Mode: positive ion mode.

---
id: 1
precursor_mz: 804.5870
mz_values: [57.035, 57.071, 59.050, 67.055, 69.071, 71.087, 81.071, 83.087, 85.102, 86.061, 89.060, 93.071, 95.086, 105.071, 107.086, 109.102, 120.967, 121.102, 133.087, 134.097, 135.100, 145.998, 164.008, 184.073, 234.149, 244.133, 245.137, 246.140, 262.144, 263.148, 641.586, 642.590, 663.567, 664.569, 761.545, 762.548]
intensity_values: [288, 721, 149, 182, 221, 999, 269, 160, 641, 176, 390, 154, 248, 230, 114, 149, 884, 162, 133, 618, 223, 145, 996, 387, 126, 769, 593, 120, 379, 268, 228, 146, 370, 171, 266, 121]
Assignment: Tentative composition C45H84NNaO7P+. Class: Glycerophospholipids. Confidence 0.84. Eluted at 16.7 min.
Fragment ions: m/z 761.545 C43H79NaO7P+; m/z 663.567 C43H76NaO3+; m/z 262.144 C15H20NO3+; m/z 244.133 C15H18NO2+; m/z 234.149 C14H20NO2+; m/z 164.008 C2H8NNaO4P+; m/z 145.998 C2H6NNaO3P+; m/z 134.097 C9H12N+; m/z 121.102 C9H13+; m/z 109.102 C8H13+; m/z 107.086 C8H11+; m/z 105.071 C8H9+; m/z 95.086 C7H11+; m/z 93.071 C7H9+; m/z 86.061 C4H8NO+; m/z 85.102 C6H13+; m/z 83.087 C6H11+; m/z 81.071 C6H9+; m/z 71.087 C5H11+; m/z 69.071 C5H9+; m/z 67.055 C5H7+; m/z 57.071 C4H9+; m/z 57.035 C3H5O+

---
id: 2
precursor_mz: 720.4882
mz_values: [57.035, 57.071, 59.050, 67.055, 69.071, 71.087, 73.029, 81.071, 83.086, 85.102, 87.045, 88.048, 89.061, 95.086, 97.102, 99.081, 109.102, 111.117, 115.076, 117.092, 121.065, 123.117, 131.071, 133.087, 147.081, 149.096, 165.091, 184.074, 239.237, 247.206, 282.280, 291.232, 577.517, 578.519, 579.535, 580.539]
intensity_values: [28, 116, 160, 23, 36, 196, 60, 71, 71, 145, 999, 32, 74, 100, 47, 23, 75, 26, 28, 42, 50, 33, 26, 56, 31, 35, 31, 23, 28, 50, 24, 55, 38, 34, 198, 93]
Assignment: Likely formula C37H66O12 ([M+NH4]+, ion C37H70NO12+). Confidence 0.87. Eluted at 16.8 min.
Fragment ions: m/z 291.232 C19H31O2+; m/z 247.206 C17H27O+; m/z 133.087 C6H13O3+; m/z 117.092 C6H13O2+; m/z 109.102 C8H13+; m/z 97.102 C7H13+; m/z 95.086 C7H11+; m/z 89.061 C4H9O2+; m/z 87.045 C4H7O2+; m/z 85.102 C6H13+; m/z 83.086 C6H11+; m/z 81.071 C6H9+; m/z 73.029 C3H5O2+; m/z 71.087 C5H11+; m/z 59.050 C3H7O+; m/z 57.071 C4H9+
Possible structures for C37H66O12 [M+NH4]+ (probability): CCCCCCCCCc1ccc(OCCOCCOCCOCCOCCOCCOCCOCCOCCOCCOC(C)=O)cc1 (14%); CCCCCCCCCc1ccc(OCCOCCOCCOCCOCCOCCOCCOCCOCCOCCC(=O)OC)cc1 (12%); not listed (74%)

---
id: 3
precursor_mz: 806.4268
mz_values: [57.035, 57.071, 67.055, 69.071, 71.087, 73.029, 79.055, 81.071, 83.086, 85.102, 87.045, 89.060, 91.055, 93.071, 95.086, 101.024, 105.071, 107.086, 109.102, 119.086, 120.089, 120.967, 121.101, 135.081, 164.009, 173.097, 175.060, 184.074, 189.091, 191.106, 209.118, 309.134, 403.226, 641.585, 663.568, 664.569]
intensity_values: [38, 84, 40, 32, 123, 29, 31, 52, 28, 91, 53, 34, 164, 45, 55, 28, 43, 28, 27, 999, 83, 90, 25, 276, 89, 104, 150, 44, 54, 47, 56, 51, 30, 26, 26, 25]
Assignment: By mass alone: 119.086 C9H11+, 95.086 C7H11+, 91.055 C7H7+, 87.045 C4H7O2+, 85.102 C6H13+, 81.071 C6H9+, 71.087 C5H11+. Possible markers: 91.055 (benzyl or tropylium). Formula: undetermined. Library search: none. Eluted at 16.8 min.

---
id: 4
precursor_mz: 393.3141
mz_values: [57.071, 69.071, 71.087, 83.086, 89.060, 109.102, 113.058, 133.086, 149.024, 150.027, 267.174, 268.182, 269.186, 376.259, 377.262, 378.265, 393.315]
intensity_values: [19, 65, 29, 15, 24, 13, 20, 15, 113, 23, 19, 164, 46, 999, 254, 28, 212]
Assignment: Tentative composition C28H41O+. The call may need more than this one scan. Much of the strong signal is not assigned to this ion. Eluted at 16.9 min.

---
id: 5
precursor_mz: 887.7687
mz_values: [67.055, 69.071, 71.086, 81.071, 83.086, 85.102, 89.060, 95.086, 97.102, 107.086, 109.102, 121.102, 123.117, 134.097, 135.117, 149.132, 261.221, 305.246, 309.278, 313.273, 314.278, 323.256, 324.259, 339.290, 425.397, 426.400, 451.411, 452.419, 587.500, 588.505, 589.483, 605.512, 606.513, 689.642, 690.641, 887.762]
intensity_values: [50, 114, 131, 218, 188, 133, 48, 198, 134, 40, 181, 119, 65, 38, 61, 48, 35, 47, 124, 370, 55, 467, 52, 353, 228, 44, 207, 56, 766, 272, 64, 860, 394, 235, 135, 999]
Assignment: By mass alone: 135.117 C10H15+, 123.117 C9H15+, 121.102 C9H13+, 109.102 C8H13+, 97.102 C7H13+, 95.086 C7H11+, 89.060 C4H9O2+, 85.102 C6H13+, 83.086 C6H11+, 81.071 C6H9+, 71.086 C5H11+, 69.071 C5H9+, 67.055 C5H7+. Formula: undetermined. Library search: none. Eluted at 16.9 min.

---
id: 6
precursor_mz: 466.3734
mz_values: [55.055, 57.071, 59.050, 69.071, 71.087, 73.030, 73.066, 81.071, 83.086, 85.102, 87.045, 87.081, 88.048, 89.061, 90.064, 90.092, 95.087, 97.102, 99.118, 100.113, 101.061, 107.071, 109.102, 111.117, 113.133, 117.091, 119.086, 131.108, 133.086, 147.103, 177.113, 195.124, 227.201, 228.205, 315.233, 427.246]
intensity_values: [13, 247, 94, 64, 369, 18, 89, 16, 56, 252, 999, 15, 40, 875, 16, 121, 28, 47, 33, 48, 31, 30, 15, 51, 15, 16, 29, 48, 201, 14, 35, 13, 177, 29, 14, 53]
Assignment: Tentative composition C24H52NO7+. Confidence 0.64. Eluted at 16.9 min.
Fragment ions: m/z 227.201 C14H27O2+; m/z 131.108 C7H15O2+; m/z 111.117 C8H15+; m/z 97.102 C7H13+; m/z 87.045 C4H7O2+; m/z 85.102 C6H13+; m/z 83.086 C6H11+; m/z 73.066 C4H9O+; m/z 71.087 C5H11+; m/z 69.071 C5H9+; m/z 59.050 C3H7O+; m/z 57.071 C4H9+
Possible structures for C24H48O7 [M+NH4]+ (probability): CCCCCCCCCCCCCCOCCOCCOCCOCCOCC(=O)O (25%); CCCCCCCCCCCCOCCOCCOCCOCCOCCOC(C)=O (5%); not listed (70%)

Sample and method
Species: Fusarium fujikuroi
MS platform: Q Exactive
Study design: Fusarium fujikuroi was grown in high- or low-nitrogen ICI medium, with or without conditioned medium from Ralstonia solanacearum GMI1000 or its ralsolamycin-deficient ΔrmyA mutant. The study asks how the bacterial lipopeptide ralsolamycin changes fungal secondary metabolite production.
Material: culture extract
Treatment: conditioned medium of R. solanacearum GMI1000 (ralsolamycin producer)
Medium: low-nitrogen ICI medium (6 mM NH4NO3)
Project: Fusarium
Tags: Co-Culture 10% ICI 100% ICI
Accession: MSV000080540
